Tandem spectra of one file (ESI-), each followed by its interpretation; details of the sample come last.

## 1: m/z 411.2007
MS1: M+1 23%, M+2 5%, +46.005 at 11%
strong (>30%): 85.029 [C4H5O2-] 262.111 411.203 [precursor] 167.108 [C10H15O2-] 239.163 113.024 [C5H5O3-] 237.148 [C14H21O3-]
medium (5-30%): 263.117 369.188 327.196 175.024 [C6H7O6-] 293.174 [C17H25O4-] 187.007 235.170 [C15H23O2-]
Annotation?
Tentative composition C21H31O8-. Another ion of the same compound would help confirm this. Eluted at 6.6 min. CE 15.

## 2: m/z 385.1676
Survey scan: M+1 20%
strong (>30%): 385.168 [precursor] 319.191 [C19H27O4- (H2O2S lost)]
medium (5-30%): 96.960 [HO4S-] 320.191 167.106 317.170
weak (<5%): 317.159 269.142 [C11H25O5S-] 273.188 311.388 276.166 275.204 251.128 318.163
What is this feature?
Ion C19H29O6S-, likely [M-H]- of C19H30O6S; structure open. Likely class: Steroids and steroid derivatives. A better scan would help confirm this. Eluted at 6.6 min. CE 15.
Possible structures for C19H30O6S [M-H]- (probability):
  CC12CCC(OS(=O)(=O)O)CC1=CCC1C2CCC2(C)C(O)C(O)CC12, p=0.09
  CC12CCC3C(CCC4C(O)C(OS(=O)(=O)O)CCC43C)C1CCC2=O, p=0.07
  11-beta-Hydroxyandrosterone-3-sulfate, CC12CC(O)C3C(CCC4CC(OS(=O)(=O)O)CCC43C)C1CCC2=O, p=0.07
  CC12CCC(O)CC1=CC(O)C1C2CCC2(C)C(OS(=O)(=O)O)CCC12, p=0.03
  something else, p=0.74

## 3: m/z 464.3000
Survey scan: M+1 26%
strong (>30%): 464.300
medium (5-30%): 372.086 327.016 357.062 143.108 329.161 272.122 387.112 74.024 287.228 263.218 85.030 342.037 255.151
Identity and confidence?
Tentative composition C26H42NO6-. A better scan would help confirm this. Eluted at 6.5 min. CE 15.

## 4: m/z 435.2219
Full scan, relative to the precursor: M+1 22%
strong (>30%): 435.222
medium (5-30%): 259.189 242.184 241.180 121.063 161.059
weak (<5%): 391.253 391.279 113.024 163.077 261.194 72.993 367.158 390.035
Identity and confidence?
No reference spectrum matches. No confident formula. Mass differences fit C5H8 to 367.158, C6H8O6 to 259.189. Eluted at 6.8 min. CE 15.

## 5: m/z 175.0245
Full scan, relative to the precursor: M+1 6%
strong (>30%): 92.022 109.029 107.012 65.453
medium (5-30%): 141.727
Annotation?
The ion is C6H7O6-. A better scan would help confirm this. Much of the strong signal is not assigned to this ion. Eluted at 6.6 min. CE 15.

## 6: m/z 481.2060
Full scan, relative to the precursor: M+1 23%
strong (>30%): 481.205 [precursor] 305.176 [C18H25O4-]
medium (5-30%): 136.052 149.061 [C9H9O2-] 306.178 116.930 305.210 [C19H29O3-] 414.219 238.152 419.208 [C23H31O7- (CH2O3 lost)] 309.109 331.175 [C16H27O7-] 353.392 85.030 [C4H5O2-]
Which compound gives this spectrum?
Tentative composition C24H33O10-. A better scan would help confirm this. Eluted at 6.8 min. CE 15.

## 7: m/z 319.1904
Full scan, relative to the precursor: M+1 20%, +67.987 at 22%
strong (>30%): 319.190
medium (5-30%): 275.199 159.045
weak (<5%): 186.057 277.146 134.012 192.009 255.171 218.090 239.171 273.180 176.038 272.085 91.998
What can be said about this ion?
Tentative composition C19H27O4-. Eluted at 6.6 min. CE 15.

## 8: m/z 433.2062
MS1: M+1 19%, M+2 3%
strong (>30%): 433.207 [precursor]
medium (5-30%): 257.176 [C14H25O4-] 113.024 [C5H5O3-] 127.076 [C7H11O2-]
weak (<5%): 85.029 [C4H5O2-] 415.199 [C20H31O9- (H2O lost)] 239.164 [C14H23O3-] 258.177 371.207 [C19H31O7- (CH2O3 lost)] 99.081 [C6H11O-] 75.008 [C2H3O3-] 299.184 193.159 [C13H21O-] 269.009
Annotation?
Ion C20H33O10-, likely [M-H]- of C20H34O10; structure open. Eluted at 6.3 min. CE 15.

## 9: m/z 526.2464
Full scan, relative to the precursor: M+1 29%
strong (>30%): 526.246 [precursor] 446.290 [C26H40NO5- (SO3 lost)] 447.294
medium (5-30%): 448.301
weak (<5%): 96.961 [HO4S-] 74.025 402.303 484.276
What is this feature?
Tentative composition C26H40NO8S-. Eluted at 6.8 min. CE 15.

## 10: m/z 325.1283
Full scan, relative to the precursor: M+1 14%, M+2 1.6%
strong (>30%): 149.097 [C10H13O-]
medium (5-30%): 150.100 113.024 [C5H5O3-] 134.074
weak (<5%): 85.030 [C4H5O2-] 325.128 [precursor] 95.013 [C5H3O2-] 115.004
What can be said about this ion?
Ion C16H21O7-, likely [M-H]- of C16H22O7; structure open. Likely class: Organooxygen compounds. Eluted at 6.5 min. CE 15.

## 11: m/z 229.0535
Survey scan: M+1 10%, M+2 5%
strong (>30%): 149.097 [C10H13O- (SO3 lost)]
medium (5-30%): 188.069 211.123 229.057 [precursor] 150.105 161.061 [C10H9O2- (H4O2S lost)] 149.064 96.961 [HO4S-] 86.952 146.039 211.131 173.061 133.068 188.048
What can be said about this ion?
Ion C10H13O4S-, likely [M-H]- of C10H14O4S; structure open. Likely class: Organic sulfuric acids and derivatives. A better scan would help confirm this. Eluted at 6.7 min. CE 15.
Possible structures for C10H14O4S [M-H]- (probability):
  (2-methyl-5-propan-2-ylphenyl) hydrogen sulfate, Cc1ccc(C(C)C)cc1OS(=O)(=O)O, p=0.08
  CC(C)(C)c1cccc(OS(=O)(=O)O)c1 (in silico), p=0.05
  thymol sulfate, Cc1ccc(C(C)C)c(OS(=O)(=O)O)c1, p=0.03
  something else, p=0.84

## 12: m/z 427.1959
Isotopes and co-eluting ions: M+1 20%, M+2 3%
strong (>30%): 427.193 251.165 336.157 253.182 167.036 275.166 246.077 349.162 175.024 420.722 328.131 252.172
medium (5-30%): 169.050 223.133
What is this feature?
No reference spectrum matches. No confident formula. Mass differences fit C6H8O6 to 251.165. Eluted at 6.8 min. CE 15.

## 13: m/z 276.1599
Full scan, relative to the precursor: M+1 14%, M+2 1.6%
strong (>30%): 276.160 [precursor]
medium (5-30%): 135.045 [C8H7O2-] 122.038
weak (<5%): 191.073 136.052 191.067 134.034 203.074 233.116 93.035 [C6H5O-] 136.048 118.040 206.063 164.972
Which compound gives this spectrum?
Tentative composition C16H22NO3-. Eluted at 6.7 min. CE 15.

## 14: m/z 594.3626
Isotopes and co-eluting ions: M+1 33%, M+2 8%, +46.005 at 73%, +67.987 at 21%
strong (>30%): 594.363 [precursor]
medium (5-30%): 391.286 [C24H39O4-] 373.275 [C24H37O3-]
weak (<5%): 552.347 222.114 [C12H16NO3-] 392.291 534.351 503.081 456.308 551.320 [C30H47O9- (C2H5N lost)] 304.352 329.873 465.310 [C23H45O9-] 99.008 [C4H3O3-]
What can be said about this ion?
[M-H]- of C32H53NO9; a weak lead is CC(=O)NC1C(OC2CCC3(C)C(C2)CC(O)C2C3CCC3(C)C(C(C)CCC(=O)O)CCC23)OC(CO)C(O)C1O or something close to it. Likely class: Steroids and steroid derivatives. A better scan would help confirm this. Eluted at 6.8 min. CE 15.
Possible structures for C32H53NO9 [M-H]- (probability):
  CC(=O)NC1C(OC2CCC3(C)C(CCC4C3CC(O)C3(C)C(C(C)CCC(=O)O)CCC43)C2)OC(CO)C(O)C1O, p=0.15
  CC(=O)NC1C(OC2CC3C4CCC(C(C)CCC(=O)O)C4(C)CCC3C3(C)CCC(O)CC23)OC(CO)C(O)C1O, p=0.11
  CC(=O)NC1C(OC2CCC3(C)C(C2)CC(O)C2C3CCC3(C)C(C(C)CCC(=O)O)CCC23)OC(CO)C(O)C1O, p=0.08
  CC(=O)NC1C(OC2CC3CC(O)CCC3(C)C3CCC4(C)C(C(C)CCC(=O)O)CCC4C23)OC(CO)C(O)C1O, p=0.08
  something else, p=0.58

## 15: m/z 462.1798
strong (>30%): 271.121 [C13H19O6-] 85.030 [C4H5O2-] 462.179 [precursor] 175.112 [C12H15O-] 113.024 [C5H5O3-]
medium (5-30%): 270.112 [C16H16NO3-] 286.149 227.018 71.014 [C3H3O2-] 399.233 384.103 255.064 247.074 289.103
Annotation?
Tentative composition C23H28NO9-. A better scan would help confirm this. Eluted at 6.3 min. CE 15.
Possible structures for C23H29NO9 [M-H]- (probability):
  CN1CCC23c4c5ccc(O)c4OC2C(OC2OC(C(=O)O)C(O)C(O)C2O)CCC3C1C5, p=0.13
  something else, p=0.87

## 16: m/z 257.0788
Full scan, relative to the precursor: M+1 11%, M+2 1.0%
strong (>30%): 189.092 [C12H13O2- (CHNaO2 lost)] 213.089 [C12H14NaO2- (CO2 lost)]
medium (5-30%): 211.073 [C12H12NaO2- (CH2O2 lost)] 190.095 209.058 [C12H10NaO2- (CH4O2 lost)] 145.102 [C11H13-]
weak (<5%): 191.107 214.093 187.075 231.099 212.075 143.085 146.107 229.083
What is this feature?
Tentative composition C13H14NaO4-. Another ion of the same compound would help confirm this. Eluted at 6.4 min. CE 15.

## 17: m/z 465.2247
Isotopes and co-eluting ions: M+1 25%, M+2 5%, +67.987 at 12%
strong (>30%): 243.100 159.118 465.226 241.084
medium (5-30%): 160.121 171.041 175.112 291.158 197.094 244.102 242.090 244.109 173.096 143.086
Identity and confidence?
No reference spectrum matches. Candidate ion formulas, none certain: C23H33N2O8-, score 0.23. Eluted at 6.7 min. CE 15.

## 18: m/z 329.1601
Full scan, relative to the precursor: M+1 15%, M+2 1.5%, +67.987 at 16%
strong (>30%): 329.160 [precursor]
medium (5-30%): 85.028 [C4H5O2-] 75.008 [C2H3O3-] 153.129 [C10H17O-] 271.155 [C14H23O5- (C2H2O2 lost)] 95.014 [C5H3O2-] 83.014 [C4H3O2-] 113.025 [C5H5O3-] 311.145 155.149 211.135 [C12H19O3-]
weak (<5%): 129.020 [C5H5O4-] 115.000 269.141 [C14H21O5- (C2H4O2 lost)]
Which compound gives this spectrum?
Tentative composition C16H25O7-. Eluted at 6.7 min. CE 15.

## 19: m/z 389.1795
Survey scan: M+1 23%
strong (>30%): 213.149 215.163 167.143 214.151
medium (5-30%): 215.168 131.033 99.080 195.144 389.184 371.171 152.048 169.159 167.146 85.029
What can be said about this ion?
Tentative composition C18H29O9-. A better scan would help confirm this. Eluted at 6.3 min. CE 15.

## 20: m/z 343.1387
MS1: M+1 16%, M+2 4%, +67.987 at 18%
strong (>30%): 167.108 [C10H15O2-]
medium (5-30%): 168.111 85.029 [C4H5O2-]
weak (<5%): 113.025 178.053 99.009
Best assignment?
Ion C16H23O8-, likely [M-H]- of C16H24O8; structure open. A better scan would help confirm this. Eluted at 6.5 min. CE 15.

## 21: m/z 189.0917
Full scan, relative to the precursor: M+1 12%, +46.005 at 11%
strong (>30%): 73.030 [C3H5O2-]
medium (5-30%): 111.009 144.089 189.091 [precursor] 86.031 146.040 67.020 [C4H3O-] 98.902 175.042 172.005
Best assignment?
Tentative composition C12H13O2-. Eluted at 6.4 min. CE 15.

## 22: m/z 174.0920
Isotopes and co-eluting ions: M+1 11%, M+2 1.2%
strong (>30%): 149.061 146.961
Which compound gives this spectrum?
The ion is C11H12NO-. A better scan would help confirm this. Much of the strong signal is not assigned to this ion. Eluted at 6.3 min. CE 15.

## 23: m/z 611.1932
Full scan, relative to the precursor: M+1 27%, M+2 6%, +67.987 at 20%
strong (>30%): 287.038 [C9H12NaO9-] 337.079 543.203 175.023 [C4H8NaO6-] 337.086 544.206 193.036 [C6H9O7-] 154.997 [C4H4NaO5-] 276.047 133.064 [C7H10NaO-]
medium (5-30%): 261.083 [C7H17O10-] 389.035 367.164 [C15H27O10-] 322.084
What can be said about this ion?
Ion C26H36NaO15-, likely [M-H+HCOONa]- of C25H36O13; structure open. Another ion of the same compound would help confirm this. Eluted at 6.7 min. CE 15.

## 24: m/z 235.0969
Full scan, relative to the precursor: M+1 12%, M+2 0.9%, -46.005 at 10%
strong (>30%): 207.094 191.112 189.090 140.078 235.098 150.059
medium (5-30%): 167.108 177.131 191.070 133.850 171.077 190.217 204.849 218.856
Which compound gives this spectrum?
Tentative composition C11H16NaO4-. Another ion of the same compound would help confirm this. Much of the strong signal is not assigned to this ion. Eluted at 6.4 min. CE 15.

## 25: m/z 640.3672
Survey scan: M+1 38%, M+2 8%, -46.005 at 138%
strong (>30%): 594.363 [C32H52NO9- (CH2O2 lost)] 523.290 [C28H43O9-]
medium (5-30%): 331.177 [C16H27O7-] 595.361 516.505 595.372 391.283 [C24H39O4-] 464.268 [C25H38NO7-] 314.069 [C16H12NO6-] 583.294 311.165 [C20H23O3-] 228.036 [C5H10NO9-] 222.111 475.177
Best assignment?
The ion is C33H54NO11-. Likely class: Steroids and steroid derivatives. A better scan would help confirm this. Eluted at 6.9 min. CE 15.

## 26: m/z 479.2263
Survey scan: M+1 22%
strong (>30%): 479.227 [precursor] 411.201 [C21H31O8- (C4H4O lost)]
medium (5-30%): 113.024 [C5H5O3-] 391.282 435.277 303.196 [C19H27O3-] 219.140 [C14H19O2-] 315.233 [C21H31O2-] 159.101 421.217 167.108 [C10H15O2-] 333.241 [C21H33O3-] 412.199 412.210
What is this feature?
Tentative composition C25H35O9-. A better scan would help confirm this. Eluted at 6.6 min. CE 15.

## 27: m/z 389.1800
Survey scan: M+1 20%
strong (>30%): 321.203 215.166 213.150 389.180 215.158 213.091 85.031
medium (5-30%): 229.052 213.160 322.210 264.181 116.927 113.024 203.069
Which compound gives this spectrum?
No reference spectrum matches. No confident formula. Mass differences fit C6H8O6 to 213.150. Eluted at 6.6 min. CE 15.

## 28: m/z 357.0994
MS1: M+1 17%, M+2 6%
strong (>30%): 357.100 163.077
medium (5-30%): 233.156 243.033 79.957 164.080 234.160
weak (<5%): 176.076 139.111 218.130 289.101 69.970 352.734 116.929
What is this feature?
Tentative composition C19H17O7-. Another ion of the same compound would help confirm this. Eluted at 6.3 min. CE 15.

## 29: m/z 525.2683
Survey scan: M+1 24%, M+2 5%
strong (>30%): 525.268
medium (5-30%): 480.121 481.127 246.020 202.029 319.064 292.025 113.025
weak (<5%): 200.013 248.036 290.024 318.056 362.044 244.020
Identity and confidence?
Tentative composition C27H41O10-. A better scan would help confirm this. Eluted at 6.4 min. CE 15.

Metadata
MS platform: Waters SYNAPT G2-S
